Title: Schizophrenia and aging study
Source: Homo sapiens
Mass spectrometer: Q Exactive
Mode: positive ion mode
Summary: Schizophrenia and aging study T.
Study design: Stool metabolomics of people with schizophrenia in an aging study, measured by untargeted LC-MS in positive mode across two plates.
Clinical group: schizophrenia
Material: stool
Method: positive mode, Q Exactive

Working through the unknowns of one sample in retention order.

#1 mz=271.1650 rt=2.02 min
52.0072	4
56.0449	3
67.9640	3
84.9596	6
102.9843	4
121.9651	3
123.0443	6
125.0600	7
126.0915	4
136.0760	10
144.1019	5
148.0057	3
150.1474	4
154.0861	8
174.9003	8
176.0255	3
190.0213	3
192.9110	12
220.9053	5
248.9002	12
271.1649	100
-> Best ion formula, uncertain: C13H23N2O4+. A better scan would help confirm this.

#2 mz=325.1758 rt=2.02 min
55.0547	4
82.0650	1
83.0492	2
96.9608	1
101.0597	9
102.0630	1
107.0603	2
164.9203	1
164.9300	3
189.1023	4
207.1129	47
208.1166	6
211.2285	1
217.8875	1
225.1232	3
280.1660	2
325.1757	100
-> Candidate ion formulas, none certain: C16H25N2O5+ (66% of fragment height). If right, neutral C16H24N2O5, [M+H]+. Under C16H25N2O5+: main product ions: 225.1232 C11H17N2O3+, 207.1129 C11H15N2O2+, 189.1023 C11H13N2O+, 107.0603 C6H7N2+, 101.0597 C5H9O2+, 83.0492 C5H7O+, 55.0547 C4H7+.

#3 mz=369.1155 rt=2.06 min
50.8965	1
69.0810	2
71.0496	2	C4H7O+
74.0965	2
91.8894	2
127.0759	4	C7H11O2+
145.0859	31	C7H13O3+
173.0809	2	C8H13O4+
211.8109	2
219.8533	2
246.7679	2
268.2823	2
269.1503	2
289.1418	2
337.3682	2
369.1154	100	C15H22NaO9+ (precursor)
-> Best ion formula, uncertain: C15H22NaO9+. A better scan would help confirm this.
